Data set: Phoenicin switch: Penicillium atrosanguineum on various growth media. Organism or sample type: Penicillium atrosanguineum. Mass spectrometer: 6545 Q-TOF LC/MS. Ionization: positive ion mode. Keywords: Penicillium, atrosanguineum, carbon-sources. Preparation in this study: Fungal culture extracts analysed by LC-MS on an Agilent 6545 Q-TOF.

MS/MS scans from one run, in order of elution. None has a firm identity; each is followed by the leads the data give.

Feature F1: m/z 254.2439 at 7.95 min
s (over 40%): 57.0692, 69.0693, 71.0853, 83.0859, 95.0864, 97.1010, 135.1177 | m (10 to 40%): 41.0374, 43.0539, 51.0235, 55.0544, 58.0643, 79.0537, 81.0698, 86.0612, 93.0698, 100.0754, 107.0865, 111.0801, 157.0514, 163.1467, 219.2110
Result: Small ions: 51.0235 C4H3+, 43.0539 C3H7+, 41.0374 C3H5+.

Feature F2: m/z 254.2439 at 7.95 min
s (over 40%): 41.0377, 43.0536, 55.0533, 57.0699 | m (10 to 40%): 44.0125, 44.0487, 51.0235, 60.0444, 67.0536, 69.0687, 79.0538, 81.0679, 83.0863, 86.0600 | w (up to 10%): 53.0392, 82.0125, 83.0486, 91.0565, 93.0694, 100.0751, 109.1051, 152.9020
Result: Small ions: 53.0392 C4H5+, 51.0235 C4H3+, 44.0487 C2H6N+, 43.0536 C3H7+, 41.0377 C3H5+.

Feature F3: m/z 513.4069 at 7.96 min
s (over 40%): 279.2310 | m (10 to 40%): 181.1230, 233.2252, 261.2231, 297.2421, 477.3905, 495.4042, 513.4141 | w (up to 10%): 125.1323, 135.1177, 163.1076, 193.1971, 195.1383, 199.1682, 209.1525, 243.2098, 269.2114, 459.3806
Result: Candidate ion formulas, none certain: C29H57N2O3S+ (score 0.12, explains 72%).

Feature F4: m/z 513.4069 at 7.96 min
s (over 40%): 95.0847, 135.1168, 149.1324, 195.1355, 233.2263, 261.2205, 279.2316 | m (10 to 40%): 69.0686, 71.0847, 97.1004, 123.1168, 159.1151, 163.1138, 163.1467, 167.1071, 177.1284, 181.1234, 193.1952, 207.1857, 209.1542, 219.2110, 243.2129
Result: Small ions: 149.1324 C11H17+, 135.1168 C10H15+, 123.1168 C9H15+, 97.1004 C7H13+, 95.0847 C7H11+, 71.0847 C5H11+.

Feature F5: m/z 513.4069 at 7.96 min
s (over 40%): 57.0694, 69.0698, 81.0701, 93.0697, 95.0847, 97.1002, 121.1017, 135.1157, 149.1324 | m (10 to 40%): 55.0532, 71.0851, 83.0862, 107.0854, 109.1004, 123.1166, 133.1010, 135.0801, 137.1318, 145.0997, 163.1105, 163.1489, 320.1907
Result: Candidate ion formulas, none certain: C30H58O4P+ (score 0.79, explains 96%). Top candidate: [M+H]+ of C30H57O4P. Under C30H58O4P+: fragments: 163.1489 C12H19+, 163.1105 C11H15O+, 149.1324 C11H17+, 137.1318 C10H17+, 135.1157 C10H15+, 135.0801 C9H11O+, 133.1010 C10H13+, 123.1166 C9H15+, 121.1017 C9H13+, 109.1004 C8H13+, 107.0854 C8H11+, 97.1002 C7H13+, 95.0847 C7H11+, 93.0697 C7H9+, 83.0862 C6H11+, 81.0701 C6H9+, 71.0851 C5H11+, 69.0698 C5H9+, 57.0694 C4H9+, 55.0532 C4H7+.

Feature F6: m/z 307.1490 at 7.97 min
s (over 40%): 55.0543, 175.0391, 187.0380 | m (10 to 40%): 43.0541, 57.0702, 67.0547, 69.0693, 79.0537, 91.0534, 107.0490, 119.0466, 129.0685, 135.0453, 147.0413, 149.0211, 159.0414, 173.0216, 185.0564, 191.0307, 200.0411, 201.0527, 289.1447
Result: Small ions: 91.0534 C7H7+, 79.0537 C6H7+, 69.0693 C5H9+, 67.0547 C5H7+, 57.0702 C4H9+, 55.0543 C4H7+, 43.0541 C3H7+.

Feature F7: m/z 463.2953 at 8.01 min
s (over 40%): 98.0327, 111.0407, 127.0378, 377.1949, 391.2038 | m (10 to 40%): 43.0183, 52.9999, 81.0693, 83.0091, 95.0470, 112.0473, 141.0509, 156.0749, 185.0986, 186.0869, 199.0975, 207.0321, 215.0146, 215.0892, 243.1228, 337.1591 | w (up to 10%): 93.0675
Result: Small ions: 81.0693 C6H9+, 43.0183 C2H3O+.

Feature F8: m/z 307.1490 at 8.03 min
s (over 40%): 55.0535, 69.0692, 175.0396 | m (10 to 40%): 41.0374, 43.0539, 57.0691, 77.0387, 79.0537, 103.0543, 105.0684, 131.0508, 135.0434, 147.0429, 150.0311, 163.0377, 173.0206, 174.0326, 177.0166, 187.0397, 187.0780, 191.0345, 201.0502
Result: Small ions: 103.0543 C8H7+, 79.0537 C6H7+, 77.0387 C6H5+, 69.0692 C5H9+, 57.0691 C4H9+, 55.0535 C4H7+, 43.0539 C3H7+.

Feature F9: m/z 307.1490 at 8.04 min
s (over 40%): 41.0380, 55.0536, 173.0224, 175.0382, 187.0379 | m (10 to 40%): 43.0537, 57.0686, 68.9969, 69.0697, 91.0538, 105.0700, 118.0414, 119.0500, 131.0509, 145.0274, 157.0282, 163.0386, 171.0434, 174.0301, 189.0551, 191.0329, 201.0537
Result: Small ions: 105.0700 C8H9+, 91.0538 C7H7+, 69.0697 C5H9+, 55.0536 C4H7+, 43.0537 C3H7+, 41.0380 C3H5+.

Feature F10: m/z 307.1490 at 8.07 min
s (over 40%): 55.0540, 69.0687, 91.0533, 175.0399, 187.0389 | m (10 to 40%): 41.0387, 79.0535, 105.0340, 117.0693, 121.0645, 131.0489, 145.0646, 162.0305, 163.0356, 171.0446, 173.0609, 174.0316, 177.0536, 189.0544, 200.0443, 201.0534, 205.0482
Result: Small ions: 117.0693 C9H9+, 79.0535 C6H7+, 69.0687 C5H9+, 55.0540 C4H7+, 41.0387 C3H5+.

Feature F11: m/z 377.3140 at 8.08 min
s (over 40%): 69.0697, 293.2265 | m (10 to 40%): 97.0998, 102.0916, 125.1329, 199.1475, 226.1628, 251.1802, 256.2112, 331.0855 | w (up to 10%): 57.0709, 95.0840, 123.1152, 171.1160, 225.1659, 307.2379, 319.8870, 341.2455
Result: Small ions: 171.1160 C13H15+, 125.1329 C9H17+, 102.0916 C5H12NO+, 69.0697 C5H9+, 57.0709 C4H9+. Candidate ion formulas, none certain: C23H41N2O2+ (score 0.21, explains 43%).

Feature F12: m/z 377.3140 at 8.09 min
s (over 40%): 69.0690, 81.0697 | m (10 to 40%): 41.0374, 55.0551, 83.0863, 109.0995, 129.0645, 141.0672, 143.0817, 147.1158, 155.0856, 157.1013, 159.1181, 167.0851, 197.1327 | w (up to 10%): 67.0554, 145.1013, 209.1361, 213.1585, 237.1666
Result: Small ions: 157.1013 C12H13+, 155.0856 C12H11+, 145.1013 C11H13+, 83.0863 C6H11+, 81.0697 C6H9+, 69.0690 C5H9+, 55.0551 C4H7+. Candidate ion formulas, none certain: C23H41N2O2+ (score 0.29, explains 67%).

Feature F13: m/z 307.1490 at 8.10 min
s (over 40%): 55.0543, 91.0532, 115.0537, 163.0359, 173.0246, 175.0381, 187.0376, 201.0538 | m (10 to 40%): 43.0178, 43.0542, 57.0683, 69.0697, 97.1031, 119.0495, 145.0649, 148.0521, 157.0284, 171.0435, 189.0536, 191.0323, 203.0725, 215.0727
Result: Small ions: 115.0537 C9H7+, 69.0697 C5H9+, 55.0543 C4H7+, 43.0542 C3H7+, 43.0178 C2H3O+.

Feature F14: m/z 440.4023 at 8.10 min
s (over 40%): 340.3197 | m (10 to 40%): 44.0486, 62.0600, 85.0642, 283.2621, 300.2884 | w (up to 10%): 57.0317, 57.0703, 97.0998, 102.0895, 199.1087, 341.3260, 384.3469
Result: Small ions: 62.0600 C2H8NO+, 57.0703 C4H9+, 44.0486 C2H6N+.

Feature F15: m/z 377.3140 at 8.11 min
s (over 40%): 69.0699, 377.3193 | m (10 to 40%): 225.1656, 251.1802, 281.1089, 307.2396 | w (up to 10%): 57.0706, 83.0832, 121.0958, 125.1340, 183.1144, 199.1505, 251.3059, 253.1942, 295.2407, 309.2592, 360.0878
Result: Small ions: 69.0699 C5H9+, 57.0706 C4H9+.

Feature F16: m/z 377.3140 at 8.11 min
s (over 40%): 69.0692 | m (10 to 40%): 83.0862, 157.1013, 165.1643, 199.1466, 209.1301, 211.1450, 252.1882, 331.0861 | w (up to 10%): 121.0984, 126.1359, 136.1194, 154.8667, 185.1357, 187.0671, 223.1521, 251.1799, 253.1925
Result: Small ions: 165.1643 C12H21+, 157.1013 C12H13+, 83.0862 C6H11+, 69.0692 C5H9+. Candidate ion formulas, none certain: C23H41N2O2+ (score 0.28, explains 45%).

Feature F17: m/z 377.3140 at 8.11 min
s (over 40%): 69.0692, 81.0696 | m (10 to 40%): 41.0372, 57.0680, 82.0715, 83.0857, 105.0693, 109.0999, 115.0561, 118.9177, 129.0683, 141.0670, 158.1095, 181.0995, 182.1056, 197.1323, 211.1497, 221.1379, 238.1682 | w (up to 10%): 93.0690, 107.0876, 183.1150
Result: Small ions: 105.0693 C8H9+, 93.0690 C7H9+, 83.0857 C6H11+, 81.0696 C6H9+, 69.0692 C5H9+.

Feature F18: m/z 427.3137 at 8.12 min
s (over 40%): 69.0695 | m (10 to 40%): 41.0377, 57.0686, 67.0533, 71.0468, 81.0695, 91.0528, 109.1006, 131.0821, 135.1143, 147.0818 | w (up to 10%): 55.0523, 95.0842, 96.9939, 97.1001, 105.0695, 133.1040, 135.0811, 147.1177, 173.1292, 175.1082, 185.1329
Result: Small ions: 135.0811 C9H11O+, 109.1006 C8H13+, 105.0695 C8H9+, 97.1001 C7H13+, 81.0695 C6H9+, 69.0695 C5H9+, 41.0377 C3H5+.

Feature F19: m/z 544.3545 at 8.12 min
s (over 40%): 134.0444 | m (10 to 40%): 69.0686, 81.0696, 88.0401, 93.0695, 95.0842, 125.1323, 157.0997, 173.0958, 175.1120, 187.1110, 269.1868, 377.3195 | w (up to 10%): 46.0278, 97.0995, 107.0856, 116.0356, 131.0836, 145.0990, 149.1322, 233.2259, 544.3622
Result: Small ions: 149.1322 C11H17+, 125.1323 C9H17+, 107.0856 C8H11+, 93.0695 C7H9+, 88.0401 C3H6NO2+, 81.0696 C6H9+.

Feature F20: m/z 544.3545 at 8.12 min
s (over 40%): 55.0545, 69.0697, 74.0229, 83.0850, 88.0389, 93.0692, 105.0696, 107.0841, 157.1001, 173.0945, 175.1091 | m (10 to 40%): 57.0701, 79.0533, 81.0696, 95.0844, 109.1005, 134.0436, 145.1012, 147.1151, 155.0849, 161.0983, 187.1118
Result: Small ions: 155.0849 C12H11+, 145.1012 C11H13+, 109.1005 C8H13+, 105.0696 C8H9+, 93.0692 C7H9+, 88.0389 C3H6NO2+, 83.0850 C6H11+, 81.0696 C6H9+, 74.0229 C2H4NO2+, 69.0697 C5H9+, 57.0701 C4H9+, 55.0545 C4H7+.

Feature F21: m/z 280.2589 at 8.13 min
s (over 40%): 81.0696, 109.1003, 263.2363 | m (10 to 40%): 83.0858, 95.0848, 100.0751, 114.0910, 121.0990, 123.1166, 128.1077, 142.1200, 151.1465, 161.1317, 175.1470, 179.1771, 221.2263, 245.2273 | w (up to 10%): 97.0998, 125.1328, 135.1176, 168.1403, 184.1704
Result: No confident match or formula.

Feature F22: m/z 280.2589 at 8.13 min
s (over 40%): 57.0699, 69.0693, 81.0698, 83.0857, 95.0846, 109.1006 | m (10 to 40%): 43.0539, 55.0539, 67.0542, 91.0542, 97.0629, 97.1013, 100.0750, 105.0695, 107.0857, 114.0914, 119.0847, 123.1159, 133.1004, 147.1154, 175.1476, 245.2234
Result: Losses from the precursor: H2O + NH3 to 245.2234. Small ions: 69.0693 C5H9+, 67.0542 C5H7+, 57.0699 C4H9+, 55.0539 C4H7+, 43.0539 C3H7+.
